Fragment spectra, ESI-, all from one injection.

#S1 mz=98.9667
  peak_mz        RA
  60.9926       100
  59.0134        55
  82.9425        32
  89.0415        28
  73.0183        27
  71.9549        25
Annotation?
Neutral losses: HCN to 71.9549. Retention time: 640 s. CE 35.

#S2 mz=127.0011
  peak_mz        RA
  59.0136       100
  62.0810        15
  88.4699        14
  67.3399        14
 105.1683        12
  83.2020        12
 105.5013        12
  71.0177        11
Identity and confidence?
Likely formula C3H6O4 ([M+Na-2H]-, ion C3H4NaO4-). Another ion of the same compound would help confirm this. Retention time: 643 s. CE 35.
Peak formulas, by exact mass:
- 59.0136: C2H3O2- (loss of CHNaO2)

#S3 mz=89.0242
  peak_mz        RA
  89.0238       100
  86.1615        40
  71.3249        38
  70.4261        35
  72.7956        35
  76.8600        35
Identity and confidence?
Ion formula probably C3H5O3-. A better scan would help confirm this. Some main peaks are unassigned, so the spectrum may be mixed. Retention time: 639 s. CE 35.

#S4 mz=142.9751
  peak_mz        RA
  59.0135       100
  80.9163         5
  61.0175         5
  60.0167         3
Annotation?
Ion formula probably C2H4ClO5-. Another ion of the same compound would help confirm this. The spectrum may be mixed. Retention time: 639 s. CE 35.

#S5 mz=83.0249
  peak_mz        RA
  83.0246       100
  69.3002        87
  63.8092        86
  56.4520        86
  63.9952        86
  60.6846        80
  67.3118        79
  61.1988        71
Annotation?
Ion formula probably C3H3N2O-. A better scan would help confirm this. Some main peaks are unassigned, so the spectrum may be mixed. Retention time: 641 s. CE 35.

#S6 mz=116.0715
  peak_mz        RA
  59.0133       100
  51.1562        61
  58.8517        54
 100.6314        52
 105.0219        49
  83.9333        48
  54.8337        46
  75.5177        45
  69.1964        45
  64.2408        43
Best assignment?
Likely formula C5H11NO2 ([M-H]-, ion C5H10NO2-). Some main peaks are unassigned, so the spectrum may be mixed. Retention time: 640 s. CE 35.

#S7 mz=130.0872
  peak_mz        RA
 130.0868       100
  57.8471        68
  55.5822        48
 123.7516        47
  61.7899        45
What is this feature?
Ion formula probably C6H12NO2-. A better scan would help confirm this. Some main peaks are unassigned, so the spectrum may be mixed. Retention time: 640 s. CE 35.

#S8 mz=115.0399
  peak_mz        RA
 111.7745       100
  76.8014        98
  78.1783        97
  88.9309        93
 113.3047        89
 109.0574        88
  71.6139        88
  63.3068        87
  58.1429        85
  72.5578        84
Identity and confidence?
Ion formula probably C5H7O3-. A better scan would help confirm this. Some main peaks are unassigned, so the spectrum may be mixed. The spectrum may be mixed. Retention time: 640 s. CE 35.

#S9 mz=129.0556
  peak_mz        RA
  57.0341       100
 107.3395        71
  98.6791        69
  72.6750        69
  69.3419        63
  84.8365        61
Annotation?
Composition C6H9O3-; not identified further. A better scan would help confirm this. Some main peaks are unassigned, so the spectrum may be mixed. Retention time: 642 s. CE 35.

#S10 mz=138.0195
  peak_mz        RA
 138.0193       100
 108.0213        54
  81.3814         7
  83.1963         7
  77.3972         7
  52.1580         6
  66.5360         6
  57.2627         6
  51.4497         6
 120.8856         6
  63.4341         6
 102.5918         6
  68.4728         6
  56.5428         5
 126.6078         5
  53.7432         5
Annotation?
Composition C6H4NO3-; not identified further. A better scan would help confirm this. Retention time: 642 s. CE 35.

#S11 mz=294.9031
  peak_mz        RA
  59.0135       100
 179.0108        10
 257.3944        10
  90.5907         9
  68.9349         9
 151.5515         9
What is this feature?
Likely salt cluster ion: C4H6O8ClK2-. A better scan would help confirm this. Retention time: 639 s. CE 35.

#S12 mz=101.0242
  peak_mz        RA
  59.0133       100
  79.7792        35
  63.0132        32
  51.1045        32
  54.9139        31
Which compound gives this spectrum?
Ion formula probably C4H5O3-. Some main peaks are unassigned, so the spectrum may be mixed. Retention time: 639 s. CE 35.

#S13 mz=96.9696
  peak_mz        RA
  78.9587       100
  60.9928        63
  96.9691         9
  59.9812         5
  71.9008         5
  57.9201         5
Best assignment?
Ion formula probably CH2ClO3-. A better scan would help confirm this. Retention time: 643 s. CE 35.
Possible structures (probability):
- chloromethanetriol, OC(O)(O)Cl as [M-H]-, p=0.18
- Carbonic acid, O=C(O)O as [M+Cl]-, p=0.03
- none of these, p=0.79
Peak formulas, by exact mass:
- 96.9691: CH2ClO3- precursor
- 78.9587: CClO2- (loss of H2O)
- 60.9928: CHO3- (loss of HCl)

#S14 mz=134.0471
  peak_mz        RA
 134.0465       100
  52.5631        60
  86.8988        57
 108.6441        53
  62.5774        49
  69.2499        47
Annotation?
Ion formula probably C5H4N5-. A better scan would help confirm this. Some main peaks are unassigned, so the spectrum may be mixed. Retention time: 642 s. CE 35.

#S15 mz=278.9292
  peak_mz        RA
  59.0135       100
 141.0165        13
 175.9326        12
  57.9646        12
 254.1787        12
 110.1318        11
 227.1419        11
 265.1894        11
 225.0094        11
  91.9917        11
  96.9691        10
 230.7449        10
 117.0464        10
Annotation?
Likely salt cluster ion: C4H6O8ClNaK-. A better scan would help confirm this. Retention time: 640 s. CE 35.

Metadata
Organism or sample type: Vibrio cholerae
Mass spectrometer: Thermo Fusion Orbitrap
Run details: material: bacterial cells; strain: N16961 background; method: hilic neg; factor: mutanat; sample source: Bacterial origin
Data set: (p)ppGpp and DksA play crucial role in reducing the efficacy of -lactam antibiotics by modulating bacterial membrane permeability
